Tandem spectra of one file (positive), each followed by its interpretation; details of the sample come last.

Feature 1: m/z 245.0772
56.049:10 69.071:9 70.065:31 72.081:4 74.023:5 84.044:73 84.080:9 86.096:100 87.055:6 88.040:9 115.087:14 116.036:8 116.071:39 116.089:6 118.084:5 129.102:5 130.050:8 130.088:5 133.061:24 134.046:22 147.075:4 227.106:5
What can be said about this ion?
The ion is C9H13N2O6+. Elutes at 1.8 min.
Peak formulas, by exact mass: 134.046: C4H8NO4+; 133.061: C4H9N2O3+; 130.050: C5H8NO3+; 129.102: C6H13N2O+; 116.071: C5H10NO2+; 115.087: C5H11N2O+; 88.040: C3H6NO2+; 87.055: C3H7N2O+; 84.080: C5H10N+; 84.044: C4H6NO+; 72.081: C4H10N+; 70.065: C4H8N+; 69.071: C5H9+; 56.049: C3H6N+

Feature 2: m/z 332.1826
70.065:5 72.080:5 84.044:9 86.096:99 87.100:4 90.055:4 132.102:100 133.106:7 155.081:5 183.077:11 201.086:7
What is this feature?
[M+H]+ of C14H25N3O6; a weak lead is Ala-Glu-Ile, CCC(C)C(NC(=O)C(CCC(=O)O)NC(=O)C(C)N)C(=O)O or something close to it. Elutes at 1.8 min.
Possible structures for C14H25N3O6 [M+H]+ (probability): Glu-Ala-Ile, CCC(C)C(NC(=O)C(C)NC(=O)C(N)CCC(=O)O)C(=O)O (6%); Ala-Glu-Ile, CCC(C)C(NC(=O)C(CCC(=O)O)NC(=O)C(C)N)C(=O)O (5%); none of these (89%)
Peak formulas, by exact mass: 201.086: C8H13N2O4+; 183.077: C8H11N2O3+; 155.081: C7H11N2O2+; 132.102: C6H14NO2+; 90.055: C3H8NO2+; 86.096: C5H12N+; 84.044: C4H6NO+; 72.080: C4H10N+; 70.065: C4H8N+

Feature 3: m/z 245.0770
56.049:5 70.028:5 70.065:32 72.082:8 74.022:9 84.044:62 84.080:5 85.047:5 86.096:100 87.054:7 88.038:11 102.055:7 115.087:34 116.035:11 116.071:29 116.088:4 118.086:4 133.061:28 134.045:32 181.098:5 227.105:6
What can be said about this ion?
The ion is C9H13N2O6+. Elutes at 1.8 min.
Peak formulas, by exact mass: 134.045: C4H8NO4+; 133.061: C4H9N2O3+; 116.071: C5H10NO2+; 116.035: C4H6NO3+; 115.087: C5H11N2O+; 102.055: C4H8NO2+; 88.038: C3H6NO2+; 84.080: C5H10N+; 84.044: C4H6NO+; 72.082: C4H10N+; 70.065: C4H8N+; 70.028: C3H4NO+

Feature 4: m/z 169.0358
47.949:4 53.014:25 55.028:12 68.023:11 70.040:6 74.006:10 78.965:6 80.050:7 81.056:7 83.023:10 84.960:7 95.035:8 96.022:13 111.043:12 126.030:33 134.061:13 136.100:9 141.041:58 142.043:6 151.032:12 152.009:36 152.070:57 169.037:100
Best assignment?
[M+H]+ of C5H4N4O3; probably Uric acid, O=c1[nH]c(=O)c2[nH]c(O)nc2[nH]1 or a near isomer. Elutes at 1.8 min.
Possible structures for C5H4N4O3 [M+H]+ (probability): Uric acid, O=c1[nH]c(=O)c2[nH]c(O)nc2[nH]1 (47%); 2,4-dihydro-1H-pyrazolo[4,3-d]pyrimidine-3,5,7-trione, O=c1[nH]c(=O)c2[nH][nH]c(=O)c2[nH]1 (3%); none of these (50%)
Peak formulas, by exact mass: 169.037: C5H5N4O3+ (precursor); 141.041: C4H5N4O2+; 126.030: C4H4N3O2+; 111.043: C4H5N3O+•; 53.014: C2HN2+

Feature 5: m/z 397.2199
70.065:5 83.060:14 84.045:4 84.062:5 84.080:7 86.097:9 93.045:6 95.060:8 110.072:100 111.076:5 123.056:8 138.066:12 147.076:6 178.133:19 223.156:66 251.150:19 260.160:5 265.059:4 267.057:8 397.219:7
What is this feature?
[M+H]+ of C17H28N6O5; a weak lead is CCC(C)C(NC(=O)C(N)Cc1cnc[nH]1)C(=O)NC(CCC(N)=O)C(=O)O or something close to it. Elutes at 1.8 min.
Possible structures for C17H28N6O5 [M+H]+ (probability): CCC(C)C(NC(=O)C(N)Cc1cnc[nH]1)C(=O)NC(CCC(N)=O)C(=O)O (18%); CC(C)CC(NC(=O)C(N)Cc1cnc[nH]1)C(=O)NC(CCC(N)=O)C(=O)O (10%); none of these (72%)
Peak formulas, by exact mass: 397.219: C17H29N6O5+ (precursor); 260.160: C11H22N3O4+; 251.150: C12H19N4O2+; 223.156: C11H19N4O+; 178.133: C10H16N3+; 147.076: C5H11N2O3+; 138.066: C6H8N3O+; 123.056: C6H7N2O+; 110.072: C5H8N3+; 95.060: C5H7N2+; 93.045: C5H5N2+; 86.097: C5H12N+; 84.080: C5H10N+; 84.045: C4H6NO+; 83.060: C4H7N2+; 70.065: C4H8N+

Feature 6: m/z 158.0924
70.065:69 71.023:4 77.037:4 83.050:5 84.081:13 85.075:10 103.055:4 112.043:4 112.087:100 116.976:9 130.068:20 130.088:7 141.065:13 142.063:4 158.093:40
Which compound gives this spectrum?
Likely formula C6H11N3O2 ([M+H]+, ion C6H12N3O2+). This scan alone may not settle the call. Elutes at 1.8 min.
Possible structures for C6H11N3O2 [M+H]+ (probability): 2-amino-5-(cyanoamino)pentanoic acid, N#CNCCCC(N)C(=O)O (17%); NC1=NCCCC(C(=O)O)N1 (4%); none of these (79%)
Peak formulas, by exact mass: 158.093: C6H12N3O2+ (precursor); 141.065: C6H9N2O2+; 112.087: C5H10N3+; 85.075: C4H9N2+; 84.081: C5H10N+; 83.050: C5H7O+; 71.023: C2H3N2O+; 70.065: C4H8N+

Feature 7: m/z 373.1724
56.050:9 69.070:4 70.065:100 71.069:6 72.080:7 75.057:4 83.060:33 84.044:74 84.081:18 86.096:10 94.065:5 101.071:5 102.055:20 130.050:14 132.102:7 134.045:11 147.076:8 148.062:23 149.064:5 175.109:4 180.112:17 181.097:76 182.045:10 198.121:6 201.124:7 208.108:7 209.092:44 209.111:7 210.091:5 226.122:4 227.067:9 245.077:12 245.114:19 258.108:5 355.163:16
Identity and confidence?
[M+H]+ of C15H24N4O7; a weak lead is Gln-Pro-Glu, NC(=O)CCC(N)C(=O)N1CCCC1C(=O)NC(CCC(=O)O)C(=O)O or something close to it. Elutes at 1.8 min.
Possible structures for C15H24N4O7 [M+H]+ (probability): Gln-Pro-Glu, NC(=O)CCC(N)C(=O)N1CCCC1C(=O)NC(CCC(=O)O)C(=O)O (37%); none of these (63%)
Peak formulas, by exact mass: 355.163: C15H23N4O6+; 258.108: C10H16N3O5+; 245.114: C10H17N2O5+; 245.077: C9H13N2O6+; 227.067: C9H11N2O5+; 210.091: C14H12NO+; 209.092: C10H13N2O3+; 208.108: C10H14N3O2+; 201.124: C9H17N2O3+; 182.045: C8H8NO4+; 181.097: C9H13N2O2+; 175.109: C7H15N2O3+; 148.062: C8H8N2O+•; 147.076: C5H11N2O3+; 134.045: C4H8NO4+; 132.102: C6H14NO2+; 130.050: C5H8NO3+; 102.055: C4H8NO2+; 101.071: C4H9N2O+; 94.065: C6H8N+; 86.096: C5H12N+; 84.081: C5H10N+; 84.044: C4H6NO+; 83.060: C4H7N2+; 72.080: C4H10N+; 70.065: C4H8N+; 69.070: C5H9+; 56.050: C3H6N+

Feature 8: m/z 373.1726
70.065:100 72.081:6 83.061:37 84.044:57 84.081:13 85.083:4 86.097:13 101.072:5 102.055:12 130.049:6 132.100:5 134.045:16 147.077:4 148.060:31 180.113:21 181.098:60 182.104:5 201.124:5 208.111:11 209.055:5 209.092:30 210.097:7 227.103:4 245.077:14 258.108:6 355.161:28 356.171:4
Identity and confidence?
[M+H]+ of C15H24N4O7; a weak lead is Gln-Pro-Glu, NC(=O)CCC(N)C(=O)N1CCCC1C(=O)NC(CCC(=O)O)C(=O)O or something close to it. Elutes at 1.8 min.
Possible structures for C15H24N4O7 [M+H]+ (probability): Gln-Pro-Glu, NC(=O)CCC(N)C(=O)N1CCCC1C(=O)NC(CCC(=O)O)C(=O)O (37%); none of these (63%)
Peak formulas, by exact mass: 355.161: C15H23N4O6+; 258.108: C10H16N3O5+; 245.077: C9H13N2O6+; 227.103: C10H15N2O4+; 209.092: C10H13N2O3+; 201.124: C9H17N2O3+; 181.098: C9H13N2O2+; 180.113: C9H14N3O+; 148.060: C5H10NO4+; 147.077: C5H11N2O3+; 134.045: C4H8NO4+; 130.049: C5H8NO3+; 102.055: C4H8NO2+; 101.072: C4H9N2O+; 86.097: C5H12N+; 84.081: C5H10N+; 84.044: C4H6NO+; 83.061: C4H7N2+; 72.081: C4H10N+; 70.065: C4H8N+

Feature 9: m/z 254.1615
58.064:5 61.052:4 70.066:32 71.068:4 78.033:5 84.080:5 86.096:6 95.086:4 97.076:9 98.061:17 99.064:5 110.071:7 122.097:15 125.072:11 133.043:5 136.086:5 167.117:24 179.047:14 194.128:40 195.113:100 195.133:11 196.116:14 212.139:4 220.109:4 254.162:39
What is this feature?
[M+H]+ of C11H19N5O2; a weak lead is Verpacamide A, NC(N)=NCCCC1NC(=O)C2CCCN2C1=O or something close to it. Elutes at 1.8 min.
Possible structures for C11H19N5O2 [M+H]+ (probability): Verpacamide A, NC(N)=NCCCC1NC(=O)C2CCCN2C1=O (37%); none of these (63%)
Peak formulas, by exact mass: 254.162: C11H20N5O2+ (precursor); 212.139: C10H18N3O2+; 195.113: C10H15N2O2+; 194.128: C10H16N3O+; 167.117: C7H13N5+•; 125.072: C6H9N2O+; 122.097: C8H12N+; 110.071: C5H8N3+; 98.061: C5H8NO+; 97.076: C5H9N2+; 95.086: C7H11+; 86.096: C5H12N+; 84.080: C5H10N+; 78.033: C5H4N+; 70.066: C4H8N+; 58.064: C3H8N+

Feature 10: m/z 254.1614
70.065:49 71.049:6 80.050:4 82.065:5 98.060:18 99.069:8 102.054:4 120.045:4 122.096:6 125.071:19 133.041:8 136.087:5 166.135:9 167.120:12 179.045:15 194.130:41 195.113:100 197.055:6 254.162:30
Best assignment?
[M+H]+ of C11H19N5O2; a weak lead is Verpacamide A, NC(N)=NCCCC1NC(=O)C2CCCN2C1=O or something close to it. Elutes at 1.8 min.
Possible structures for C11H19N5O2 [M+H]+ (probability): Verpacamide A, NC(N)=NCCCC1NC(=O)C2CCCN2C1=O (38%); none of these (62%)
Peak formulas, by exact mass: 254.162: C11H20N5O2+ (precursor); 195.113: C10H15N2O2+; 194.130: C10H16N3O+; 136.087: C7H10N3+; 133.041: C7H5N2O+; 125.071: C6H9N2O+; 122.096: C8H12N+; 120.045: C7H6NO+; 98.060: C5H8NO+; 82.065: C5H8N+; 80.050: C5H6N+; 71.049: C4H7O+; 70.065: C4H8N+

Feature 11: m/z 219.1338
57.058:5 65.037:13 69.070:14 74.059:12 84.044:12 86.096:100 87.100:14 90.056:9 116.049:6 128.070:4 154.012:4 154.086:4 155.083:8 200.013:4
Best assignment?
Likely formula C9H18N2O4 ([M+H]+, ion C9H19N2O4+). This scan alone may not settle the call. Elutes at 1.8 min.
Possible structures for C9H18N2O4 [M+H]+ (probability): Leu-Ser, CC(C)CC(N)C(=O)NC(CO)C(=O)O (9%); isoleucylserine, CCC(C)C(N)C(=O)NC(CO)C(=O)O (5%); none of these (86%)
Peak formulas, by exact mass: 155.083: C7H11N2O2+; 154.086: C8H12NO2+; 128.070: C6H10NO2+; 116.049: C8H6N+; 90.056: C3H8NO2+; 86.096: C5H12N+; 84.044: C4H6NO+; 74.059: C3H8NO+; 69.070: C5H9+

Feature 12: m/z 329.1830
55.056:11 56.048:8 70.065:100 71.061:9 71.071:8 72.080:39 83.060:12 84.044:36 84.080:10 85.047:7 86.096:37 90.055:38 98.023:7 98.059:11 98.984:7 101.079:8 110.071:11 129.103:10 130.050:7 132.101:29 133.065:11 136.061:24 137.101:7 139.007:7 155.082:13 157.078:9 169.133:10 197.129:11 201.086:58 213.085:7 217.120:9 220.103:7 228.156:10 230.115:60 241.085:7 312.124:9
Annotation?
[M+H]+ of C14H24N4O5; a weak lead is Val-Pro-Asn, CC(C)C(N)C(=O)N1CCCC1C(=O)NC(CC(N)=O)C(=O)O or something close to it. Elutes at 1.8 min.
Possible structures for C14H24N4O5 [M+H]+ (probability): Val-Pro-Asn, CC(C)C(N)C(=O)N1CCCC1C(=O)NC(CC(N)=O)C(=O)O (31%); none of these (69%)
Peak formulas, by exact mass: 230.115: C9H16N3O4+; 197.129: C10H17N2O2+; 169.133: C9H17N2O+; 155.082: C7H11N2O2+; 136.061: C4H10NO4+; 133.065: C9H9O+; 130.050: C5H8NO3+; 129.103: C6H13N2O+; 110.071: C5H8N3+; 90.055: C3H8NO2+; 86.096: C5H12N+; 83.060: C4H7N2+; 72.080: C4H10N+; 71.061: C3H7N2+; 70.065: C4H8N+

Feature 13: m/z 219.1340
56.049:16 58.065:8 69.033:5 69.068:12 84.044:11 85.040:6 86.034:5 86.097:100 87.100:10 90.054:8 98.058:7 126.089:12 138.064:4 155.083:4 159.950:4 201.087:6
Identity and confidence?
Likely formula C9H18N2O4 ([M+H]+, ion C9H19N2O4+). Elutes at 1.9 min.
Possible structures for C9H18N2O4 [M+H]+ (probability): Leu-Ser, CC(C)CC(N)C(=O)NC(CO)C(=O)O (6%); isoleucylserine, CCC(C)C(N)C(=O)NC(CO)C(=O)O (4%); none of these (90%)
Peak formulas, by exact mass: 86.097: C5H12N+; 85.040: C3H5N2O+; 84.044: C4H6NO+; 69.033: C4H5O+; 58.065: C3H8N+; 56.049: C3H6N+

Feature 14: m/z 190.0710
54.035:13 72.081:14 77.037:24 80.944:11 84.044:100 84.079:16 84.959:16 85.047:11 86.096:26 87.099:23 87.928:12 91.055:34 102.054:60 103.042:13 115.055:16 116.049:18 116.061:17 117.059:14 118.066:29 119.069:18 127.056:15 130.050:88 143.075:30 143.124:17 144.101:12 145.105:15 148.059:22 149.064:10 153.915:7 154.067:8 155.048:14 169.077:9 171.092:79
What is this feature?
Likely formula C7H11NO5 ([M+H]+, ion C7H12NO5+). Elutes at 1.9 min.

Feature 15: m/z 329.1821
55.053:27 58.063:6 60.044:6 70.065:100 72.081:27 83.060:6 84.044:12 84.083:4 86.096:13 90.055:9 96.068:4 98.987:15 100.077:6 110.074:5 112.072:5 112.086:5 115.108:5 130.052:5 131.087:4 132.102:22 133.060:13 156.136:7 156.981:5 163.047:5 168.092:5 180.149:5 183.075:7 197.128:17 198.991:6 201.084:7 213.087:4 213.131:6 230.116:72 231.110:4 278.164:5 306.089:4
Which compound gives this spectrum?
Likely formula C14H24N4O5 ([M+H]+, ion C14H25N4O5+). Elutes at 1.9 min.
Possible structures for C14H24N4O5 [M+H]+ (probability): CC(C)C(N)C(=O)N1CCCC1C(=O)NCC(=O)NCC(=O)O (20%); Val-Pro-Asn, CC(C)C(N)C(=O)N1CCCC1C(=O)NC(CC(N)=O)C(=O)O (12%); CC(C)C(N)C(=O)NCC(=O)N1CCCC1C(=O)NCC(=O)O (6%); none of these (62%)
Peak formulas, by exact mass: 231.110: C8H15N4O4+; 213.087: C9H13N2O4+; 197.128: C10H17N2O2+; 180.149: C10H18N3+; 133.060: C4H9N2O3+; 132.102: C6H14NO2+; 100.077: C5H10NO+; 90.055: C3H8NO2+; 86.096: C5H12N+; 84.044: C4H6NO+; 83.060: C4H7N2+; 72.081: C4H10N+; 70.065: C4H8N+; 60.044: C2H6NO+; 55.053: C4H7+

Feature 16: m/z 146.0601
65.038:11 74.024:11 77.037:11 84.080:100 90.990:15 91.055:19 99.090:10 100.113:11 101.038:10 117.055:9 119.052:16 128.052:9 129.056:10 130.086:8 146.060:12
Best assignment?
The ion is C9H8NO+. This scan alone may not settle the call. Some main peaks are unassigned, so the spectrum may be mixed. Elutes at 1.9 min.

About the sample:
Sample origin: Pseudomonas aeruginosa
Mass spectrometer: timsTOF Pro
Run details: strain: isolate F2059; time: grown to OD600 about 2; method: reversed-phase C18 LC-MS, ESI positive, timsTOF Pro; extract: methanol; medium: LB medium; material: bacterial cell pellet
Study: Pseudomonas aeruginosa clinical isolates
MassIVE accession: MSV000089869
